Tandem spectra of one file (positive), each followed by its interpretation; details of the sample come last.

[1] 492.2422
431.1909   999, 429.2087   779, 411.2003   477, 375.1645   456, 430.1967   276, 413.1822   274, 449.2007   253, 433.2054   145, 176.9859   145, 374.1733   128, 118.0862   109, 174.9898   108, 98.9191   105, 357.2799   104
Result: Small ions: 118.0862 C5H12NO2+. No formula scored well. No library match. Observed at 5.7 min.

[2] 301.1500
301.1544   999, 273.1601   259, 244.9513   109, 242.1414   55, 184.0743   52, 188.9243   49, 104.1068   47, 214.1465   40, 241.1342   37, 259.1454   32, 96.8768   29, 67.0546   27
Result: Small ions: 104.1068 C5H14NO+, 67.0546 C5H7+. Possible markers: 104.1068 (choline). No formula scored well. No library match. Observed at 6.6 min.

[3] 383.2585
151.0756   999 <C9H11O2+>, 383.2597   499 <C25H35O3+ precursor>, 120.0655   376, 175.1120   375 <C12H15O+>, 191.1069   296 <C12H15O2+>, 187.1116   246 <C13H15O+>, 365.2473   225 <C25H33O2+>, 102.0550   142, 205.1228   137 <C13H17O2+>, 81.0700   129 <C6H9+>, 135.0802   121 <C9H11O+>, 95.0856   117 <C7H11+>, 233.1884   106, 177.0908   106 <C11H13O2+>
Result: Ion formula probably C25H35O3+. Class: Prenol lipids. Observed at 6.8 min.

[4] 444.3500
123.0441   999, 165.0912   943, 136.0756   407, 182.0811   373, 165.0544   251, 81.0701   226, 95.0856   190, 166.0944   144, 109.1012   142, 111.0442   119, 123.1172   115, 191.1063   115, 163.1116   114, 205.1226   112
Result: Candidate ion formulas, none certain: C25H50NO3S+ (93% of fragment height). Top candidate: [M+H]+ of C25H49NO3S. If C25H50NO3S+: assigned ions: 205.1226 C13H17O2+, 191.1063 C12H15O2+, 165.0912 C10H13O2+, 163.1116 C11H15O+, 136.0756 C8H10NO+, 123.1172 C9H15+, 123.0441 C7H7O2+, 111.0442 C6H7O2+, 109.1012 C8H13+, 95.0856 C7H11+, 81.0701 C6H9+. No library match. Observed at 7.1 min.

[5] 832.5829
146.9818   999 <C2H5NaO4P+>, 86.0966   504 <C5H12N+>, 649.5162   197, 71.0857   54 <C5H11+>, 59.0495   51 <C3H7O+>, 184.0732   50, 95.0857   49 <C7H11+>, 119.0856   49 <C9H11+>, 91.0539   47 <C7H7+>, 57.0703   46 <C4H9+>, 548.9935   44, 608.9409   44, 534.6906   43, 341.3040   43 <C21H41O3+>
Result: C46H84NNaO8P+; most likely C46H84NO8P as [M+Na]+. No structure assigned. Class: Glycerophospholipids. Observed at 7.4 min.

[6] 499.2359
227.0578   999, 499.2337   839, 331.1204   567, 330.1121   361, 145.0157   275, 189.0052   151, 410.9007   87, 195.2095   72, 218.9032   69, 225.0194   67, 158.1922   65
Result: Candidate ion formulas, none certain: C28H36ClN2O4+ (77% of fragment height). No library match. Observed at 7.6 min.

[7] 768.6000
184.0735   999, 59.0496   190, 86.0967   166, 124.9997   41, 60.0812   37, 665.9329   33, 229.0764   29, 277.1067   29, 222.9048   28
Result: Small ions: 86.0967 C5H12N+, 59.0496 C3H7O+. No formula scored well. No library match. Observed at 8.1 min.

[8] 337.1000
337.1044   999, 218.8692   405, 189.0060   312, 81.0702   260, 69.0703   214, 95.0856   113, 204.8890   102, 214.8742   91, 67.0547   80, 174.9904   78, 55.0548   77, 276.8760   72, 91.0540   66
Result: Small ions: 95.0856 C7H11+, 91.0540 C7H7+, 81.0702 C6H9+, 69.0703 C5H9+, 67.0547 C5H7+, 55.0548 C4H7+. Possible markers: 91.0540 (benzyl or tropylium). No formula scored well. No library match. Observed at 8.3 min.

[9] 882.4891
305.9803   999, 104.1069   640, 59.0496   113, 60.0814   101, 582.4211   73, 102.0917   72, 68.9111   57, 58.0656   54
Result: Small ions: 104.1069 C5H14NO+, 102.0917 C5H12NO+, 60.0814 C3H10N+, 59.0496 C3H7O+, 58.0656 C3H8N+. Possible markers: 104.1069 (choline). No formula scored well. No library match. Observed at 8.6 min.

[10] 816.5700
184.0735   999 <C5H15NO4P+>, 59.0496   381 <C3H7O+>, 86.0968   133 <C5H12N+>, 57.0340   76 <C3H5O+>, 117.0909   57 <C6H13O2+>, 185.0773   53, 125.0002   48 <C2H6O4P+>, 115.0756   46 <C6H11O2+>, 395.0092   44, 174.0289   40, 102.8899   32, 103.9602   31
Result: Probably PC 36:3;O2, C44H82NO10P, as [M+H]+. Observed at 8.7 min.

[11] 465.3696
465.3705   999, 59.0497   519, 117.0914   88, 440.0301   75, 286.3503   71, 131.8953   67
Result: Small ions: 117.0914 C6H13O2+, 59.0497 C3H7O+. Candidate ion formulas, none certain: C27H49N2O4+ (56% of fragment height). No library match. Observed at 8.9 min.

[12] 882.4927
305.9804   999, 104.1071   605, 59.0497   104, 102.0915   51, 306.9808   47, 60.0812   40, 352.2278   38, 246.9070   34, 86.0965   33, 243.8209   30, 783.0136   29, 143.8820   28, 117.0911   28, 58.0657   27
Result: Small ions: 104.1071 C5H14NO+, 102.0915 C5H12NO+, 59.0497 C3H7O+. Possible markers: 104.1071 (choline). No formula scored well. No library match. Observed at 9.1 min.

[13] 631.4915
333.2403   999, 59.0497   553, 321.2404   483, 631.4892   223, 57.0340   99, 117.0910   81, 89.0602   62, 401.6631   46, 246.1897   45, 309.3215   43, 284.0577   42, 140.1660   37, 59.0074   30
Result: Small ions: 117.0910 C6H13O2+, 89.0602 C4H9O2+, 59.0497 C3H7O+, 57.0340 C3H5O+. Candidate ion formulas, none certain: C37H68NaO6+ (73% of fragment height). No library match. Observed at 9.1 min.

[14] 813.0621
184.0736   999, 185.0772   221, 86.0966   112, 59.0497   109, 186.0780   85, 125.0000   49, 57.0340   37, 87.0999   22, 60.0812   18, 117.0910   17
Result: Small ions: 86.0966 C5H12N+, 59.0497 C3H7O+. No formula scored well. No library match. Observed at 9.1 min.

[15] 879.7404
59.0497   999 <C3H7O+>, 57.0339   332 <C3H5O+>, 81.0702   191 <C6H9+>, 87.0443   177 <C4H7O2+>, 117.0909   150 <C6H13O2+>, 115.0754   99 <C6H11O2+>, 95.0854   83 <C7H11+>, 83.0858   83 <C6H11+>, 389.6838   80, 98.0879   75, 57.0703   73 <C4H9+>, 71.9731   70
Result: Ion formula probably C55H100NaO6+. This spectrum alone may not be enough to confirm it. Observed at 10.5 min.

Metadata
Sample origin: Mus musculus
Instrument: Q Exactive
Extract: methanol-water (1:1)
Method: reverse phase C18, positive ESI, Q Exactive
Data set: ABX 3D Mouse Plates 1-16
